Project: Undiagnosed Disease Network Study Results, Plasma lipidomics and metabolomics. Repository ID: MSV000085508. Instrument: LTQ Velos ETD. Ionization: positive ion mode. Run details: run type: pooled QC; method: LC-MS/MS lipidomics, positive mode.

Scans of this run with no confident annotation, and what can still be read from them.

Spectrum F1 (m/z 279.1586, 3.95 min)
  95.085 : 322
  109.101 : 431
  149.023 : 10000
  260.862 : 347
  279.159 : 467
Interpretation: Tentatively Dibutyl phthalate, CCCCOC(=O)c1ccccc1C(=O)OCCCC or a related isomer (C16H22O4, [M+H]+). Class: Benzene and substituted derivatives.
Ranked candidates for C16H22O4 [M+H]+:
  Dibutyl phthalate, CCCCOC(=O)c1ccccc1C(=O)OCCCC 52%
  Diisobutyl phthalate, CC(C)COC(=O)c1ccccc1C(=O)OCC(C)C 7%
  MEHP, CCCCC(CC)COC(=O)c1ccccc1C(=O)O 5%
  other 36%

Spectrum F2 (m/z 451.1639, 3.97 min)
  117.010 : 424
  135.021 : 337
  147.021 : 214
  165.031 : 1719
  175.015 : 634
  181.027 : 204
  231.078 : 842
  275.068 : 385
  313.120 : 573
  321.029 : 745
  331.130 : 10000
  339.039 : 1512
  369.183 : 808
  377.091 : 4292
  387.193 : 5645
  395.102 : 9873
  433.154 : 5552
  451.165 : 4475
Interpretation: Mass differences fit H2O to 433.154, C4H8 to 395.102. Tentative formulas, best first: C19H33O8P2+ (score 0.56, explains 100%). Top candidate: [M+H]+ of C19H32O8P2. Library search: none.

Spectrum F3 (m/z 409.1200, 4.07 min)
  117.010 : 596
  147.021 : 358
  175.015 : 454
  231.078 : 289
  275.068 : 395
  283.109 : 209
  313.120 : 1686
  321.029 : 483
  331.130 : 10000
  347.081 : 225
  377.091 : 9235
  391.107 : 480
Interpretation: Reads as metal adduct ion.

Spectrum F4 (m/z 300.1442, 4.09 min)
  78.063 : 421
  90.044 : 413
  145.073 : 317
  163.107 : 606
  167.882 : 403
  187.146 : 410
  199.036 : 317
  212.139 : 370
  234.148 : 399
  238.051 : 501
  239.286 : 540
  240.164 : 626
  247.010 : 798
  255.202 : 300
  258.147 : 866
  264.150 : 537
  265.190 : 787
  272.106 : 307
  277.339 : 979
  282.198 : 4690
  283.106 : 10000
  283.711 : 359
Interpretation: Best ion formula, uncertain: C14H22NO6+. A better scan would help confirm this.

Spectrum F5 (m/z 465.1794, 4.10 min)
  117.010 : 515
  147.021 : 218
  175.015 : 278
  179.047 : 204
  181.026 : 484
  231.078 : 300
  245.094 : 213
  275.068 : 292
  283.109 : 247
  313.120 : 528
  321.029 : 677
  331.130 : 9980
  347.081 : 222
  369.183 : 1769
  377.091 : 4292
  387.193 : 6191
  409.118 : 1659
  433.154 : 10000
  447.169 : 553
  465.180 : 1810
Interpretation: Mass differences fit CH4O to 433.154, C4H8 to 409.118. Tentative formulas, best first: C20H35O8P2+ (score 0.63, explains 100%). Top candidate: [M+H]+ of C20H34O8P2. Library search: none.

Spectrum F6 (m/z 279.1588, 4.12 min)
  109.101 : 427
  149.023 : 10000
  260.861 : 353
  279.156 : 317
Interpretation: Tentatively Dibutyl phthalate, CCCCOC(=O)c1ccccc1C(=O)OCCCC or a related isomer (C16H22O4, [M+H]+). Class: Benzene and substituted derivatives.
Ranked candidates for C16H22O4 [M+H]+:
  Dibutyl phthalate, CCCCOC(=O)c1ccccc1C(=O)OCCCC 52%
  Diisobutyl phthalate, CC(C)COC(=O)c1ccccc1C(=O)OCC(C)C 7%
  MEHP, CCCCC(CC)COC(=O)c1ccccc1C(=O)O 5%
  other 36%

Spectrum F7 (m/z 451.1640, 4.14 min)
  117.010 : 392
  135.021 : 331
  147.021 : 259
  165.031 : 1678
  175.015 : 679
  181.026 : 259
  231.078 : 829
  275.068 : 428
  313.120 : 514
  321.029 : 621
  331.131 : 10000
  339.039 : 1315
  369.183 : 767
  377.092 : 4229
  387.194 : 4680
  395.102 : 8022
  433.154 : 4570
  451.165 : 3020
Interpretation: Mass differences fit H2O to 433.154, C4H8 to 395.102. Tentative formulas, best first: C19H33O8P2+ (score 0.50, explains 100%). Top candidate: [M+H]+ of C19H32O8P2. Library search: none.

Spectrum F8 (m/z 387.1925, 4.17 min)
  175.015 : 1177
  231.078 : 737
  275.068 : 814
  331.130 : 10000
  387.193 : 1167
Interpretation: Mass differences fit C4H8 to 331.130. Tentative formulas, best first: C19H32O6P+ (score 0.54, explains 100%). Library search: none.

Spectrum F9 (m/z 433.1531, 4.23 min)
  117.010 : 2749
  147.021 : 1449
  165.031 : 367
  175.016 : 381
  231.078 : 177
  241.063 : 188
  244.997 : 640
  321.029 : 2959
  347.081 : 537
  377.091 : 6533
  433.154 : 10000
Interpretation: Mass differences fit C4H8 to 377.091. Best ion formula, uncertain: C19H31O7P2+.
Ranked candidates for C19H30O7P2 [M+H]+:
  CC(C)(C)c1ccc(OP2(=O)OCC3(COP(=O)(O)C3)CO2)c(C(C)(C)C)c1 (in silico) 16%
  other 84%

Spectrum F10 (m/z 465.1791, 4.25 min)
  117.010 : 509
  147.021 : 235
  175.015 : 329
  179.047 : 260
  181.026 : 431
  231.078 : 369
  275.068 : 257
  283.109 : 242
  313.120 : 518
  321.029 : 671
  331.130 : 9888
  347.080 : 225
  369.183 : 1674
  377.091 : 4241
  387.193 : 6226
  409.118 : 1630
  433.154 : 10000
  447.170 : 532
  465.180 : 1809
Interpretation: Mass differences fit CH4O to 433.154, C4H8 to 409.118. Tentative formulas, best first: C20H35O8P2+ (score 0.66, explains 100%). Top candidate: [M+H]+ of C20H34O8P2. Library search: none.

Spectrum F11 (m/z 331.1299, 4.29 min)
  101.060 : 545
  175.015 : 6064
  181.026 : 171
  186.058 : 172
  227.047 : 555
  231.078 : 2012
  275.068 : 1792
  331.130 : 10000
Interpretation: Mass differences fit C4H8 to 275.068. Best ion formula, uncertain: C15H24O6P+.
Ranked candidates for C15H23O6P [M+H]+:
  CCCCOP(=O)(OCC1(CO)COC1)Oc1ccccc1 (in silico) 15%
  other 85%

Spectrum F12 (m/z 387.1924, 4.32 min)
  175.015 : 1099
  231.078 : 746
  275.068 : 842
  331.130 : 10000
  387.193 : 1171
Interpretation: Mass differences fit C4H8 to 331.130. Tentative formulas, best first: C19H32O6P+ (score 0.56, explains 100%); C24H28NaO3+ (score 0.09, explains 100%). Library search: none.

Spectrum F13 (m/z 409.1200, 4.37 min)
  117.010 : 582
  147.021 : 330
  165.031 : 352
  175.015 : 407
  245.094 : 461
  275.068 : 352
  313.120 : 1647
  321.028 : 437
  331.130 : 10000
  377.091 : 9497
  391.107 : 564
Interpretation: Reads as metal adduct ion.

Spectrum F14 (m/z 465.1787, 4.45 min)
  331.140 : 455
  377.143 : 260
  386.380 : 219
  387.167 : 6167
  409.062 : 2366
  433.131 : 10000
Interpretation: Tentative formulas, best first: C21H29N4O6S+ (score 0.25, explains 74%). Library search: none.

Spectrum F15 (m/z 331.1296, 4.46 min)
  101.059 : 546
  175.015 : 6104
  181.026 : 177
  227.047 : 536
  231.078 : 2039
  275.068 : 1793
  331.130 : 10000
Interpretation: Mass differences fit C4H8 to 275.068. Best ion formula, uncertain: C15H24O6P+.
Ranked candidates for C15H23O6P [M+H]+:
  CCCCOP(=O)(OCC1(CO)COC1)Oc1ccccc1 (in silico) 15%
  other 85%

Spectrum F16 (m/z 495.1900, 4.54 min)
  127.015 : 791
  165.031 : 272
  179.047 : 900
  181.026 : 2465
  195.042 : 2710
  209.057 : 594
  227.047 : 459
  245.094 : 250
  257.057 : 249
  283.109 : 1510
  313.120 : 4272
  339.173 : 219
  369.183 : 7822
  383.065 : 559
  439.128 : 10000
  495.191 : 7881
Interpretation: Mass differences fit C4H8 to 439.128. Tentative formulas, best first: C21H37O9P2+ (score 0.82, explains 100%). Top candidate: [M+H]+ of C21H36O9P2. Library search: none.

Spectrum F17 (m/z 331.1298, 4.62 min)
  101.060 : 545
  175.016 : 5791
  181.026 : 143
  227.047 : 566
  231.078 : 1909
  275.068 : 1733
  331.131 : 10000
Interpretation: Mass differences fit C4H8 to 275.068. Best ion formula, uncertain: C15H24O6P+.
Ranked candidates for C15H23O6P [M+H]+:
  CCCCOP(=O)(OCC1(CO)COC1)Oc1ccccc1 (in silico) 15%
  other 85%

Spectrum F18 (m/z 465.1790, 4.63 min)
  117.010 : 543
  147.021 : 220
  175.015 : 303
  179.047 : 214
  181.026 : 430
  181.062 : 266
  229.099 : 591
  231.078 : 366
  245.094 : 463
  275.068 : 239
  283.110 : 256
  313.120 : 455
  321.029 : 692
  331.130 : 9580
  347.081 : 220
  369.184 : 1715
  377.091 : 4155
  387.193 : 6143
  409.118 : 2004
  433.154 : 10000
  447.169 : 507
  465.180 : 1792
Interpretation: Mass differences fit CH4O to 433.154, C4H8 to 409.118. Tentative formulas, best first: C20H35O8P2+ (score 0.63, explains 100%). Top candidate: [M+H]+ of C20H34O8P2. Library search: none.

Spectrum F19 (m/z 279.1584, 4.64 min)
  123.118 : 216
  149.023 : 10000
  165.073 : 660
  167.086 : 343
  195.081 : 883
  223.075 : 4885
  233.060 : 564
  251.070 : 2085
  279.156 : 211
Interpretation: C16H23O4+; most likely C16H22O4 as [M+H]+. No structure assigned. Class: Benzene and substituted derivatives.
Ranked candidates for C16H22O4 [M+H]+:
  Dibutyl phthalate, CCCCOC(=O)c1ccccc1C(=O)OCCCC 11%
  Diisobutyl phthalate, CC(C)COC(=O)c1ccccc1C(=O)OCC(C)C 6%
  Octyl hydrogen phthalate, CCCCCCCCOC(=O)c1ccccc1C(=O)O 4%
  other 79%

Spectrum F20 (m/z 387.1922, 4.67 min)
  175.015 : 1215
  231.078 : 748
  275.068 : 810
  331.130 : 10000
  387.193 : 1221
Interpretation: Mass differences fit C4H8 to 331.130. Tentative formulas, best first: C19H32O6P+ (score 0.58, explains 100%); C24H28NaO3+ (score 0.09, explains 100%). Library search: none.

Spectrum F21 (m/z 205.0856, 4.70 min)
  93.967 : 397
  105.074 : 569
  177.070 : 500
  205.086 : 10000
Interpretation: Best ion formula, uncertain: C12H13O3+. A better scan would help confirm this.

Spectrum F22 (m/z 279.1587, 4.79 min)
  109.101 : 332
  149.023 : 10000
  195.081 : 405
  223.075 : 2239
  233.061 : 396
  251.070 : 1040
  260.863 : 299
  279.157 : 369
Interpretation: C16H23O4+; most likely C16H22O4 as [M+H]+. No structure assigned. Class: Benzene and substituted derivatives. A better scan would help confirm this.
Ranked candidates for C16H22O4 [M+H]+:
  Dibutyl phthalate, CCCCOC(=O)c1ccccc1C(=O)OCCCC 15%
  Diisobutyl phthalate, CC(C)COC(=O)c1ccccc1C(=O)OCC(C)C 7%
  Octyl hydrogen phthalate, CCCCCCCCOC(=O)c1ccccc1C(=O)O 5%
  other 73%
